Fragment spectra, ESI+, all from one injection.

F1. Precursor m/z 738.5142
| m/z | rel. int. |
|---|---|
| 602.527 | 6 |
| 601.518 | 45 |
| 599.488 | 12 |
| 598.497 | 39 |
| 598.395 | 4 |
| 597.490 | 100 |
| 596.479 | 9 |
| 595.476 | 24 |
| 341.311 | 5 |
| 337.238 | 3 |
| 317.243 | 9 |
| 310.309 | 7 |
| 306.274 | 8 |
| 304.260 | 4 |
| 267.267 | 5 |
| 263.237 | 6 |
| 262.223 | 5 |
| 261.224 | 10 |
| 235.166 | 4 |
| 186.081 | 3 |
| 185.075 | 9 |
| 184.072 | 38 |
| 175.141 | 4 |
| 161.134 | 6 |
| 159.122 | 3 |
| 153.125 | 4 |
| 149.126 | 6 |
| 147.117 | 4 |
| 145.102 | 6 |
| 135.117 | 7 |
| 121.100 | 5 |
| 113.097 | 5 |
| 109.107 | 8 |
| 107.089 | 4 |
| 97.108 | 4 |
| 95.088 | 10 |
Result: By mass alone: 145.102 C11H13+, 135.117 C10H15+. Elutes at 8.5 min.

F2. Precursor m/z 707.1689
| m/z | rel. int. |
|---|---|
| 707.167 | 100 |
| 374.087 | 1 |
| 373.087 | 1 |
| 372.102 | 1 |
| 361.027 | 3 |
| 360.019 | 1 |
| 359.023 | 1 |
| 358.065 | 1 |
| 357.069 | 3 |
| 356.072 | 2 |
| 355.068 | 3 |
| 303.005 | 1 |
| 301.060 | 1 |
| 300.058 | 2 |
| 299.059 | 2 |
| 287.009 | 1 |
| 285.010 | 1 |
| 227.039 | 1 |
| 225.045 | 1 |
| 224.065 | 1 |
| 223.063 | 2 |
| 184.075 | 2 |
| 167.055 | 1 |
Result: Reads as siloxane background ion. This scan alone may not settle the call. Elutes at 8.5 min.

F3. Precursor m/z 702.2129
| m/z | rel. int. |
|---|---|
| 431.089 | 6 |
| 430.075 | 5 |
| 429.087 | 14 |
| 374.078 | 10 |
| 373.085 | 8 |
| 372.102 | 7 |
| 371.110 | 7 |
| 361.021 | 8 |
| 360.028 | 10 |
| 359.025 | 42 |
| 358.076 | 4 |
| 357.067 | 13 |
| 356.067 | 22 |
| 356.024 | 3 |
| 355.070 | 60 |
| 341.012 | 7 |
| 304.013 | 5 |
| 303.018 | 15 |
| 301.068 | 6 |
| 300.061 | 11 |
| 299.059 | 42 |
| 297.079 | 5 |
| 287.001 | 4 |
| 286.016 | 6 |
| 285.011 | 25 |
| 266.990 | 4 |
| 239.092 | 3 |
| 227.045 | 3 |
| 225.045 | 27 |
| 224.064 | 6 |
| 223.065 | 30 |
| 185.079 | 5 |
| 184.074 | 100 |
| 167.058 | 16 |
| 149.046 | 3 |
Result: Reads as siloxane background ion. Elutes at 8.5 min.

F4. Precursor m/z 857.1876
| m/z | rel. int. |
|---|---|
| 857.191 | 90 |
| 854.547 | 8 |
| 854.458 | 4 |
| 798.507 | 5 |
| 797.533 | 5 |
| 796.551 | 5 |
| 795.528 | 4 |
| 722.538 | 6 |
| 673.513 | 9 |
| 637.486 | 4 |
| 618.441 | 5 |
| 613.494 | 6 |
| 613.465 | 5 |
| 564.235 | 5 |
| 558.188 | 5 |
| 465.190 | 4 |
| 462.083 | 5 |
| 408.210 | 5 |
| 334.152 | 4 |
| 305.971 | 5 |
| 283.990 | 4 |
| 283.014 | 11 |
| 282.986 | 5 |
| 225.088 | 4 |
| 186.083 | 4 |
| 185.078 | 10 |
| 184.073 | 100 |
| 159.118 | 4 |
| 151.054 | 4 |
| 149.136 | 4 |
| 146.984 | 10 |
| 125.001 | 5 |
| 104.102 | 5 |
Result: Reads as siloxane background ion. This scan alone may not settle the call. Elutes at 8.7 min.

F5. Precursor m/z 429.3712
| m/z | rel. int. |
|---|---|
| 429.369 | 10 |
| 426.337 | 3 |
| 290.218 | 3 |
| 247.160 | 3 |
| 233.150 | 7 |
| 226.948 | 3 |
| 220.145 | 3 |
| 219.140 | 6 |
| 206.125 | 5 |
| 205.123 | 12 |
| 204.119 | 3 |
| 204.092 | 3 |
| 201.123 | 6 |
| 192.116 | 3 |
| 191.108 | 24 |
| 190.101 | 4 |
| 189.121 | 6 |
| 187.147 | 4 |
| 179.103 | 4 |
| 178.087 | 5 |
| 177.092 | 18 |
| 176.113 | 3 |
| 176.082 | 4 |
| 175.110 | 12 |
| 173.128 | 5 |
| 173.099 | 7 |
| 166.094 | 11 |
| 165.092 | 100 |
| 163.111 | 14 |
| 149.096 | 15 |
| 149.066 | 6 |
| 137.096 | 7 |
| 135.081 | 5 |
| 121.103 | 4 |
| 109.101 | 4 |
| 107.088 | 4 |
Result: Likely formula C29H48O2 ([M+H]+, ion C29H49O2+). Class: Prenol lipids. Elutes at 8.8 min.
Possible structures for C29H48O2 [M+H]+ (probability): C=C(C)CCCC(C)CCCC(C)CCCC1(C)CCc2c(C)c(O)c(C)c(C)c2O1, p=0.30 | C=C(C)C(CCC(C)CCCC(C)C)CCC1(C)CCc2c(C)c(O)c(C)c(C)c2O1, p=0.03 | none of these, p=0.67
Annotated peaks: 109.101 C8H13+ | 135.081 C9H11O+ | 137.096 C9H13O+ | 149.096 C10H13O+ | 163.111 C11H15O+ | 165.092 C10H13O2+ | 177.092 C11H13O2+ | 191.108 C12H15O2+ | 205.123 C13H17O2+ | 219.140 C14H19O2+ | 429.369 C29H49O2+ precursor

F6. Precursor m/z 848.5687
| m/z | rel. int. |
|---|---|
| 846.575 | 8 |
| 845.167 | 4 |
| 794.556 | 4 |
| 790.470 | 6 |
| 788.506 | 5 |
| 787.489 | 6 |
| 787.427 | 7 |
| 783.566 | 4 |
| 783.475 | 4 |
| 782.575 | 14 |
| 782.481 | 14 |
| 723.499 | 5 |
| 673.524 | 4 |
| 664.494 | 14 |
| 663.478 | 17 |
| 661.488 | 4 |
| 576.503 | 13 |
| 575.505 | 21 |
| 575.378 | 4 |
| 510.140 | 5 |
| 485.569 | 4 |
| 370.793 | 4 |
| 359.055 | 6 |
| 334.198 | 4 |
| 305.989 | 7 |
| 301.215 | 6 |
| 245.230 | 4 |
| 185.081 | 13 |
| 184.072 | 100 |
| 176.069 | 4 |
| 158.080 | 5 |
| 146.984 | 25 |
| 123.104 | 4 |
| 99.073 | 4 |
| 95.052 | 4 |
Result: A weak lead: PC 40:7;O, C48H82NO9P, [M+H]+. This scan alone may not settle the call. Elutes at 9.0 min.
Annotated peaks: 146.984 C4H4O4P+ | 158.080 C7H12NO3+ | 185.081 C9H13O4+ | 301.215 C20H29O2+ | 575.505 C37H67O4+ | 576.503 C36H66NO4+ | 661.488 C36H70O8P+ | 723.499 C41H72O8P+ | 782.575 C44H81NO8P+

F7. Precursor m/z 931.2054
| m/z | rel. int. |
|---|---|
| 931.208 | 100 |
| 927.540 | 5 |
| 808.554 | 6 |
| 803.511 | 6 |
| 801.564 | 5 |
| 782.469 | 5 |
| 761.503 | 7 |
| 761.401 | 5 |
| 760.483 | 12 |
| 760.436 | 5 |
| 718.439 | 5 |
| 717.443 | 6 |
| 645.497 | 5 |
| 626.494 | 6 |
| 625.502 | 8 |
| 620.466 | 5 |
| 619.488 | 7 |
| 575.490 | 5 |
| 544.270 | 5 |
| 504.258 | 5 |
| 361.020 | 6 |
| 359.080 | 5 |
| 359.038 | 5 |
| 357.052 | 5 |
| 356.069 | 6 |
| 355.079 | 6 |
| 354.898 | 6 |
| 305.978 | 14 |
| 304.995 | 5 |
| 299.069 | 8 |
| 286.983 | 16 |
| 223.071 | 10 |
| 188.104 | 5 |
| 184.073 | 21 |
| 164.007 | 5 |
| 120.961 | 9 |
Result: Reads as siloxane background ion. This scan alone may not settle the call. Elutes at 9.0 min.

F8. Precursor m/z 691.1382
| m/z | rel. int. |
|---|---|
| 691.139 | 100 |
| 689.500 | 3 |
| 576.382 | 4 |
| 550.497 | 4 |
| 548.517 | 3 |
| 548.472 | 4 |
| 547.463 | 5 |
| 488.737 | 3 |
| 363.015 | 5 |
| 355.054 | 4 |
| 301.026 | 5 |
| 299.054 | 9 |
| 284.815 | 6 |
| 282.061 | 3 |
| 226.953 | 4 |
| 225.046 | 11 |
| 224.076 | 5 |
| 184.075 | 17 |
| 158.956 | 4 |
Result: Reads as inorganic or metal-containing ion. This scan alone may not settle the call. Elutes at 9.1 min.

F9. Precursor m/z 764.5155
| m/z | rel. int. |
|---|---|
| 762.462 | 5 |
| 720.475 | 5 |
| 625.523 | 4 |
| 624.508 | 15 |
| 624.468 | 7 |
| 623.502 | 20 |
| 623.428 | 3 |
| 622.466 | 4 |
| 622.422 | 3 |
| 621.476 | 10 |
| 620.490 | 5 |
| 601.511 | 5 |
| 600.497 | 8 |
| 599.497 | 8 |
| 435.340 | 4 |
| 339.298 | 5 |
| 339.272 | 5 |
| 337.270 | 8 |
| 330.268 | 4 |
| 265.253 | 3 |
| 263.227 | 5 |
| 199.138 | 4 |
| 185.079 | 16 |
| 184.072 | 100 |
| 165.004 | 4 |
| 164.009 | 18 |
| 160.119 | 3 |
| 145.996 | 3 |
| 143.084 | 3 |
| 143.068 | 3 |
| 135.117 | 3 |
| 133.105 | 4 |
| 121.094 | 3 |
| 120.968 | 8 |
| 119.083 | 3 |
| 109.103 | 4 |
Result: Tentative composition C43H75NO8P+. Class: Glycerophospholipids. Elutes at 9.1 min.
Annotated peaks: 120.968 C2H2O4P+ | 339.272 C24H35O+ | 624.508 C37H71NO4P+ | 625.523 C41H69O4+

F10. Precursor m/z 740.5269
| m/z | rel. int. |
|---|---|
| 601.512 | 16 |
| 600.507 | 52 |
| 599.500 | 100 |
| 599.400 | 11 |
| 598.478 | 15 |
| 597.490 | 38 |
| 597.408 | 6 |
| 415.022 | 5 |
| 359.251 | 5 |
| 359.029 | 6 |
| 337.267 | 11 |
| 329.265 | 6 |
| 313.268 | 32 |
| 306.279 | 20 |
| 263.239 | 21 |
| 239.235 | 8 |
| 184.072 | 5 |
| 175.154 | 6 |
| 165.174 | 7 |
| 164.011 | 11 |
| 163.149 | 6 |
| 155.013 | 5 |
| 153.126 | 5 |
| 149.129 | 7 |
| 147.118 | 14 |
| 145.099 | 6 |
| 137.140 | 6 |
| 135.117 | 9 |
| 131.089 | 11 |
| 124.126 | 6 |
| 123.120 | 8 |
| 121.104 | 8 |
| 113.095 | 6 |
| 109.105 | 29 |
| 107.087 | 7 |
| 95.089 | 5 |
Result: Tentative composition C41H75NO8P+. Class: Glycerophospholipids. Elutes at 9.2 min.
Annotated peaks: 107.087 C8H11+ | 113.095 C7H13O+ | 135.117 C10H15+ | 147.118 C11H15+ | 153.126 C10H17O+ | 163.149 C12H19+ | 164.011 C4H7NO4P+ | 263.239 C18H31O+ | 306.279 C20H36NO+ | 600.507 C35H71NO4P+

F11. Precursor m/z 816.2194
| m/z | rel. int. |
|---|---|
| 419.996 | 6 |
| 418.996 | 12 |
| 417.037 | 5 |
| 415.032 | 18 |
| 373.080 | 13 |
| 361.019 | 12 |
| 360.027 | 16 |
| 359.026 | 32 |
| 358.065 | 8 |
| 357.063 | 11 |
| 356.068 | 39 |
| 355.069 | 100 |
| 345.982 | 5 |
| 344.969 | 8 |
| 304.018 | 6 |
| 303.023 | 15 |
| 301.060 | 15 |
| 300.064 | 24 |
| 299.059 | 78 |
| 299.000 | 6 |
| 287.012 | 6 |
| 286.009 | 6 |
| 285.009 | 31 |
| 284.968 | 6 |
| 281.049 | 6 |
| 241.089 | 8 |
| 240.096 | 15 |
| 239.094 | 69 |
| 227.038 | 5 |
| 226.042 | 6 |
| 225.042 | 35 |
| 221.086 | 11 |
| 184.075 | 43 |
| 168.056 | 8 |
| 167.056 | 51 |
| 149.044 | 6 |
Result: Reads as siloxane background ion. Elutes at 9.3 min.

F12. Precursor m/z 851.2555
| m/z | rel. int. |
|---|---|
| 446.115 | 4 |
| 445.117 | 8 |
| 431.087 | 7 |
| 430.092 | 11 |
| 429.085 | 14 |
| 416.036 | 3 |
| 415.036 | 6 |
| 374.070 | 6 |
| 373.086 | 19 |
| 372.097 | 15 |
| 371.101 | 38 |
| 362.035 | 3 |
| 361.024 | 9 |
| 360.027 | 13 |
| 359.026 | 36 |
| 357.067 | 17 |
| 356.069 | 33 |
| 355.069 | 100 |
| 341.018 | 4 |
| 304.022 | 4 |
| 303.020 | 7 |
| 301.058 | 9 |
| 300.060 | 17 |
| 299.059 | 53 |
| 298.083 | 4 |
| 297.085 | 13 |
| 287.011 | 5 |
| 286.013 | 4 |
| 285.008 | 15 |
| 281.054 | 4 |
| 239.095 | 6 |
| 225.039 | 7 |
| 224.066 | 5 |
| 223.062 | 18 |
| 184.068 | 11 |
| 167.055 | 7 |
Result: Reads as siloxane background ion. Elutes at 9.3 min.

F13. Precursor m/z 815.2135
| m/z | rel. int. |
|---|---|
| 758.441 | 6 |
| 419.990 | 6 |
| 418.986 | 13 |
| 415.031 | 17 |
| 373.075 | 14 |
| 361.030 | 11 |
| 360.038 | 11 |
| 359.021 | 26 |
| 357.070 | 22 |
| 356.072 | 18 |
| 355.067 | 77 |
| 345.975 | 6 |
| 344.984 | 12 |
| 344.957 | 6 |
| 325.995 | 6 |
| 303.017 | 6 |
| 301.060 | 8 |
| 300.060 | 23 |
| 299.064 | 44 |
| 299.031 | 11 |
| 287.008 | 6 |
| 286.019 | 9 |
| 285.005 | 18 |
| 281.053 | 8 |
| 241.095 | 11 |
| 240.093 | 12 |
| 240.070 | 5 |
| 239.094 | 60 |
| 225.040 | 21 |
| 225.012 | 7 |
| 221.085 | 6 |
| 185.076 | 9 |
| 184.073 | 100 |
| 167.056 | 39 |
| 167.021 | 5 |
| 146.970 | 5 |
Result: Reads as siloxane background ion. This scan alone may not settle the call. Elutes at 9.3 min.

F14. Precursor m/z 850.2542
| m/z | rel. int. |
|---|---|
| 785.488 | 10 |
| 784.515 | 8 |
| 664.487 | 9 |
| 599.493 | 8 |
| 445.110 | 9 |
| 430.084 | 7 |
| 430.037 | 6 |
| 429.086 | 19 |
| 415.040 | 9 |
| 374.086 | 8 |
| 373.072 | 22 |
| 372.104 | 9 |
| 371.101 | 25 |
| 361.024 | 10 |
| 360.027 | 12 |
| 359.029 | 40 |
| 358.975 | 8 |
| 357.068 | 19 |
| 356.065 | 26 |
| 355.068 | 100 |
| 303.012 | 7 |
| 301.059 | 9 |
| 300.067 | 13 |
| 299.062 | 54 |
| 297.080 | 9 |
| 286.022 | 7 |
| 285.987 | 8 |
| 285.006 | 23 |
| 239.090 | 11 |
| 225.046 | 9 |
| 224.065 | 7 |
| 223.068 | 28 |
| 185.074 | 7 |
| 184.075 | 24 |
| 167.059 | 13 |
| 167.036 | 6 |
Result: Reads as siloxane background ion. Elutes at 9.3 min.

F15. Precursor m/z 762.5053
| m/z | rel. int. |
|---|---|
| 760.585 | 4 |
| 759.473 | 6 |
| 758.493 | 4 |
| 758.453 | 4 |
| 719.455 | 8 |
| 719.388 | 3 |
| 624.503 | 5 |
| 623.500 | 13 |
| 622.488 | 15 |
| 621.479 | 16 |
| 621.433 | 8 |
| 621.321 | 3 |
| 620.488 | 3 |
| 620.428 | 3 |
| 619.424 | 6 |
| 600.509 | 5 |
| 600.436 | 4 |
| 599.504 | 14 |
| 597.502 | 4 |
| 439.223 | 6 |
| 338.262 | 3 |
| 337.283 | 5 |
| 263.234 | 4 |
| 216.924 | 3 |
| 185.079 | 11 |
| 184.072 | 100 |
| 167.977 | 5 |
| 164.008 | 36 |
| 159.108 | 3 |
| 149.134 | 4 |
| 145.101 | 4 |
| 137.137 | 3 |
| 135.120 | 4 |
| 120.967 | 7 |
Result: Tentative composition C41H74NNaO8P+. Class: Glycerophospholipids. Elutes at 9.3 min.
Annotated peaks: 149.134 C11H17+ | 164.008 C2H8NNaO4P+ | 185.079 C7H14NaO4+ | 622.488 C40H64NO4+

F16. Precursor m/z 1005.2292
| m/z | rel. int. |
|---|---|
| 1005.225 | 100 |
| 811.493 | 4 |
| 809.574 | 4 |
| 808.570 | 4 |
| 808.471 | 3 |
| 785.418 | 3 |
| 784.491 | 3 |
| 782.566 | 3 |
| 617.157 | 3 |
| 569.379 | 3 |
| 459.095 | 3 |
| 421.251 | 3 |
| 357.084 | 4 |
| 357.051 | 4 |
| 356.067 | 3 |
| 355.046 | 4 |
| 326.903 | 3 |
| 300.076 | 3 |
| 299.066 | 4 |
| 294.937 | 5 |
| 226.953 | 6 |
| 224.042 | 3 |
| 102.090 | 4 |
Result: Reads as siloxane background ion. This scan alone may not settle the call. Elutes at 9.3 min.

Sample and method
Source given for the study: animalia
Instrument: maXis
Preparation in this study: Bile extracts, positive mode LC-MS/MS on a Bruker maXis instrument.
Method: positive mode LC-MS/MS, maXis
Material: bile
Title: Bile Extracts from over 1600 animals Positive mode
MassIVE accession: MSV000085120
